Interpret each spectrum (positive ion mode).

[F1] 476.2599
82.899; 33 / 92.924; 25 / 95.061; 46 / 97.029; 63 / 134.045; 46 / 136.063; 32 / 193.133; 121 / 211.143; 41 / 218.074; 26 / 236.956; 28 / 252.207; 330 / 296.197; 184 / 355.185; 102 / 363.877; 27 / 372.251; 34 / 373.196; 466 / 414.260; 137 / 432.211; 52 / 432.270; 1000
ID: Precursor loses CO2 to 432.270, C6H12O6 to 296.197. Small ions: 97.029 C5H5O2+. Ranked ion formulas (unconfirmed): C21H38N3O9+ 0.10. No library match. RT = 1.9 min

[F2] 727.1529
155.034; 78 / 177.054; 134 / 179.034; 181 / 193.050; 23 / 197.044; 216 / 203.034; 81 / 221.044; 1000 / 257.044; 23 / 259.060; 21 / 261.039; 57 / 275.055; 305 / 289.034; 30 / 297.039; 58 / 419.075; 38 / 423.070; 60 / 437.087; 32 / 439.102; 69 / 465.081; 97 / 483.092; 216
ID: Ion C34H31O18+, likely [M+H]+ of C34H30O18; structure open. (p = 0.84). RT = 1.9 min.
Peak formulas, by exact mass: 483.092 = C24H19O11+; 465.081 = C24H17O10+; 439.102 = C23H19O9+; 423.070 = C22H15O9+; 297.039 = C16H9O6+; 275.055 = C14H11O6+; 261.039 = C13H9O6+; 221.044 = C11H9O5+; 203.034 = C11H7O4+; 197.044 = C9H9O5+; 179.034 = C9H7O4+; 177.054 = C10H9O3+; 155.034 = C7H7O4+

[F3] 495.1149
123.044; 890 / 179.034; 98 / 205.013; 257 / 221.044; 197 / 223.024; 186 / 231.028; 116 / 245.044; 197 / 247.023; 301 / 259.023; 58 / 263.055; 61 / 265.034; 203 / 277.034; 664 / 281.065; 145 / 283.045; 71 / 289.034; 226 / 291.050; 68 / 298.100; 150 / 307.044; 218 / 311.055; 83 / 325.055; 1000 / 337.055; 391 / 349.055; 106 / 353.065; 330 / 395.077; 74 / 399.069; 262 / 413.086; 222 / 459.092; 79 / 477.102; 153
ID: Ranked ion formulas (unconfirmed): C22H23O13+ 0.80; C23H19N4O9+ 0.11. Top candidate: [M+H]+ of C22H22O13. If C22H23O13+: assigned ions: 477.102 C22H21O12+, 459.092 C22H19O11+, 413.086 C21H17O9+, 395.077 C21H15O8+, 353.065 C19H13O7+, 349.055 C16H13O9+, 337.055 C15H13O9+, 325.055 C14H13O9+, 311.055 C17H11O6+, 307.044 C14H11O8+, 291.050 C14H11O7+, 289.034 C14H9O7+, 283.045 C12H11O8+, 281.065 C13H13O7+, 277.034 C13H9O7+, 265.034 C12H9O7+, 263.055 C13H11O6+, 259.023 C13H7O6+, 247.023 C12H7O6+, 245.044 C13H9O5+, 231.028 C12H7O5+, 223.024 C10H7O6+, 221.044 C11H9O5+, 179.034 C9H7O4+, 123.044 C7H7O2+. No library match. RT = 1.9 min

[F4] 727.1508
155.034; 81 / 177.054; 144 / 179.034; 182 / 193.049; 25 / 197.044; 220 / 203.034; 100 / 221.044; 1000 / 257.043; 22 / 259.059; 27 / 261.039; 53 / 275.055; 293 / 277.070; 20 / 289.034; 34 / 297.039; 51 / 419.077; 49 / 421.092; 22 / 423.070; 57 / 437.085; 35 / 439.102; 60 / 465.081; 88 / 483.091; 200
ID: Ion C34H31O18+, likely [M+H]+ of C34H30O18; structure open. (p = 0.84). RT = 2.3 min.
Peak formulas, by exact mass: 483.091 = C24H19O11+; 465.081 = C24H17O10+; 439.102 = C23H19O9+; 419.077 = C23H15O8+; 297.039 = C16H9O6+; 275.055 = C14H11O6+; 261.039 = C13H9O6+; 221.044 = C11H9O5+; 203.034 = C11H7O4+; 197.044 = C9H9O5+; 179.034 = C9H7O4+; 177.054 = C10H9O3+; 155.034 = C7H7O4+

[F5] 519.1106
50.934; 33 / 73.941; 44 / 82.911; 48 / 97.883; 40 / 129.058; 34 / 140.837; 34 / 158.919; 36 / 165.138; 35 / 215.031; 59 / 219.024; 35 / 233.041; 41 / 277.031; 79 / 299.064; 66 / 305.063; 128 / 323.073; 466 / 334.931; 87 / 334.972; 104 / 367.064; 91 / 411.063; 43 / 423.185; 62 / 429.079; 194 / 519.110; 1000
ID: Tentative composition C22H24NaO13+. (p = 0.75). RT = 2.7 min.
Peak formulas, by exact mass: 519.110 = C22H24NaO13+ (precursor); 429.079 = C19H18NaO10+ (loss of C3H6O3); 367.064 = C14H16NaO10+ (loss of C8H8O3); 323.073 = C13H16NaO8+ (loss of C9H8O5); 305.063 = C13H14NaO7+; 277.031 = C11H10NaO7+; 233.041 = C10H10NaO5+; 215.031 = C10H8NaO4+

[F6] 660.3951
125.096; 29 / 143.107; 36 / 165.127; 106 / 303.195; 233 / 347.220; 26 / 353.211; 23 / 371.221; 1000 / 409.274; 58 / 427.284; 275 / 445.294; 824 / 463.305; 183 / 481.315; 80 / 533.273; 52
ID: Ion formula C33H58NO12+; adduct and structure open. Some main peaks are unassigned, so the spectrum may be mixed. RT = 4.3 min

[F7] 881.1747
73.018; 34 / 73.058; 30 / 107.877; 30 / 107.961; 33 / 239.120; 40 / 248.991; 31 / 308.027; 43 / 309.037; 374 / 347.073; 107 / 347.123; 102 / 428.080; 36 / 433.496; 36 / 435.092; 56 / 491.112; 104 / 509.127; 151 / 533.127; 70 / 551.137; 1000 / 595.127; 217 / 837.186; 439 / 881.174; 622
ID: Tentative composition C39H38NaO22+. (p = 0.73). RT = 4.6 min.
Peak formulas, by exact mass: 881.174 = C39H38NaO22+ (precursor); 837.186 = C38H38NaO20+ (loss of CO2); 595.127 = C24H28NaO16+; 551.137 = C23H28NaO14+; 533.127 = C23H26NaO13+; 509.127 = C21H26NaO13+; 491.112 = C30H19O7+; 435.092 = C20H19O11+; 347.073 = C15H16NaO8+; 309.037 = C15H10NaO6+

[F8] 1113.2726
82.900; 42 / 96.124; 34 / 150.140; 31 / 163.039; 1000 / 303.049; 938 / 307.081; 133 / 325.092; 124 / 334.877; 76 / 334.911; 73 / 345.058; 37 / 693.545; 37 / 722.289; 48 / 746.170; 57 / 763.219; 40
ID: Ion C51H53O28+, likely [M+H]+ of C51H52O28; structure open. (p = 0.87). RT = 4.6 min.
Structure candidates, most likely first: O=C(C=Cc1ccc(O)c(O)c1)OCC1OC(OC2C(Oc3c(-c4ccc(O)c(O)c4)oc4cc(OC5OC(CO)C(O)C(O)C5O)cc(O)c4c3=O)OC(COC(=O)C=Cc3ccc(O)c(O)c3)C(O)C2O)C(O)C(O)C1O as [M+H]+ (in silico) (0.07); Gentiodelphin, O=C(C=Cc1ccc(O)c(O)c1)OCC1OC(Oc2cc(-c3[o+]c4cc(O)cc(OC5OC(COC(=O)C=Cc6ccc(O)c(O)c6)C(O)C(O)C5O)c4cc3OC3OC(CO)C(O)C(O)C3O)cc(O)c2O)C(O)C(O)C1O as [M]+ (0.03); none of these (0.90)
Peak formulas, by exact mass: 325.092 = C15H17O8+; 307.081 = C15H15O7+; 303.049 = C15H11O7+; 163.039 = C9H7O3+

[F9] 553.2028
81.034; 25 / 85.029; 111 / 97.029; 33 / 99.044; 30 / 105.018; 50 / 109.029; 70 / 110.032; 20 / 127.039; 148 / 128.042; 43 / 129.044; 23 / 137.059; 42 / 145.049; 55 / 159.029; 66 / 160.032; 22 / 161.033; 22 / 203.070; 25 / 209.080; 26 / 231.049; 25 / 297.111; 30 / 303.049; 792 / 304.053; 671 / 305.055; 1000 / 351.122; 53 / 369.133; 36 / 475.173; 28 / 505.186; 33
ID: Small ions: 159.029 C6H7O5+, 145.049 C6H9O4+, 127.039 C6H7O3+, 109.029 C6H5O2+, 105.018 C3H5O4+, 85.029 C4H5O2+. No confident formula. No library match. RT = 4.7 min

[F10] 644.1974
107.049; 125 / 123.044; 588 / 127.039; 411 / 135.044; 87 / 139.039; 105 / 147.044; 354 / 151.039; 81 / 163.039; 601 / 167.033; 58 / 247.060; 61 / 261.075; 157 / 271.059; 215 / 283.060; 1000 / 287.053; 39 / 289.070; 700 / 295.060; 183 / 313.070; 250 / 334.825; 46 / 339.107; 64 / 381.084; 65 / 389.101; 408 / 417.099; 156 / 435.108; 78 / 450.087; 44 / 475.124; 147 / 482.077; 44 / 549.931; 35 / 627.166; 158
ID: Tentative composition C31H34NO14+. (p = 0.69). RT = 4.7 min.
Peak formulas, by exact mass: 475.124 = C23H23O11+ (loss of C8H11NO3); 450.087 = C16H20NO14+ (loss of C15H14); 435.108 = C24H19O8+; 389.101 = C23H17O6+; 339.107 = C16H19O8+; 295.060 = C17H11O5+; 289.070 = C15H13O6+; 283.060 = C16H11O5+; 271.059 = C15H11O5+; 247.060 = C13H11O5+; 167.033 = C8H7O4+; 163.039 = C9H7O3+; 151.039 = C8H7O3+; 147.044 = C9H7O2+; 139.039 = C7H7O3+; 135.044 = C8H7O2+; 127.039 = C6H7O3+; 123.044 = C7H7O2+; 107.049 = C7H7O+

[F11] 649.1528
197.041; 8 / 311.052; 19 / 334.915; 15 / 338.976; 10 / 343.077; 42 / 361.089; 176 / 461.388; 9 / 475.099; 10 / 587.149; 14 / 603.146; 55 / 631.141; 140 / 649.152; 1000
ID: Tentative composition C31H30NaO14+. (p = 0.53). RT = 4.8 min.
Peak formulas, by exact mass: 649.152 = C31H30NaO14+ (precursor); 631.141 = C31H28NaO13+ (loss of H2O); 603.146 = C30H28NaO12+ (loss of CH2O2); 475.099 = C24H20NaO9+ (loss of C7H10O5); 361.089 = C16H18NaO8+; 311.052 = C15H12NaO6+; 197.041 = C7H10NaO5+

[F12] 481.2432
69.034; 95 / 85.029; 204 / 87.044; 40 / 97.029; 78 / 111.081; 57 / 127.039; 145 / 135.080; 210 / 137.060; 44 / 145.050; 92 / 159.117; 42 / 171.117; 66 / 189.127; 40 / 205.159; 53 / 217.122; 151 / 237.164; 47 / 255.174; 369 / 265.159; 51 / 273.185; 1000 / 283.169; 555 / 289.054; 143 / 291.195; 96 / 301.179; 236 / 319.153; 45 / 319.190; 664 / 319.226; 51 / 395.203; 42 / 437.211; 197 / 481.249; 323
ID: Precursor loses C6H10O5 to 319.190, C6H12O6 to 301.179. Ranked ion formulas (unconfirmed): C25H37O9+ 0.81. Top candidate: [M+H]+ of C25H36O9. If C25H37O9+: assigned ions: 319.190 C19H27O4+, 301.179 C19H25O3+, 291.195 C18H27O3+, 283.169 C19H23O2+, 273.185 C18H25O2+, 255.174 C18H23O+, 237.164 C18H21+, 217.122 C14H17O2+, 205.159 C14H21O+, 171.117 C13H15+, 159.117 C12H15+, 145.050 C6H9O4+, 137.060 C8H9O2+, 135.080 C9H11O+, 127.039 C6H7O3+, 111.081 C7H11O+, 97.029 C5H5O2+, 87.044 C4H7O2+, 85.029 C4H5O2+, 69.034 C4H5O+. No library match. RT = 5.1 min

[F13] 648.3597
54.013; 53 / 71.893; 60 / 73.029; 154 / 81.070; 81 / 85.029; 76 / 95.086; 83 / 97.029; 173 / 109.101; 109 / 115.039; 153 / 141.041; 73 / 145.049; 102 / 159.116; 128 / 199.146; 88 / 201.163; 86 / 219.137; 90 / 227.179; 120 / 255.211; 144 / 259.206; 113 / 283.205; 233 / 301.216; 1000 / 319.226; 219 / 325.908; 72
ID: Tentative composition C31H54NO13+. (p = 0.55). RT = 5.4 min.
Peak formulas, by exact mass: 319.226 = C20H31O3+; 301.216 = C20H29O2+; 283.205 = C20H27O+; 259.206 = C18H27O+; 255.211 = C19H27+; 227.179 = C17H23+; 219.137 = C14H19O2+; 201.163 = C15H21+; 159.116 = C12H15+; 145.049 = C6H9O4+; 115.039 = C5H7O3+; 109.101 = C8H13+; 97.029 = C5H5O2+; 95.086 = C7H11+; 85.029 = C4H5O2+; 81.070 = C6H9+; 73.029 = C3H5O2+

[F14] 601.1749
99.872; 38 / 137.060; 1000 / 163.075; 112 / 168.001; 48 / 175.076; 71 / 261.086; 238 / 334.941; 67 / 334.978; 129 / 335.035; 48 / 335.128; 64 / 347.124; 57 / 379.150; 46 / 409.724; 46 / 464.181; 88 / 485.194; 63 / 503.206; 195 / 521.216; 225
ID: Tentative composition C24H34NaO16+. Another ion of the same compound would help confirm this. (p = 0.80). RT = 5.6 min.
Peak formulas, by exact mass: 335.128 = C21H19O4+; 175.076 = C11H11O2+; 163.075 = C10H11O2+; 137.060 = C8H9O2+

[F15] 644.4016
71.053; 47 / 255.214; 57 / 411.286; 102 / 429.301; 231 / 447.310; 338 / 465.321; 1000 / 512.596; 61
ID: Tentative composition C33H58NO11+. Another ion of the same compound would help confirm this. (p = 0.52). RT = 5.6 min.
Peak formulas, by exact mass: 465.321 = C27H45O6+ (loss of C6H13NO5); 447.310 = C27H43O5+ (loss of C6H15NO6)

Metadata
Organism or sample type: Dryopteris
MS platform: Orbitrap Fusion
This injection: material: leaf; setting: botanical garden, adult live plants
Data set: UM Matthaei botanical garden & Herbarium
Keywords: Plant peptides
Repository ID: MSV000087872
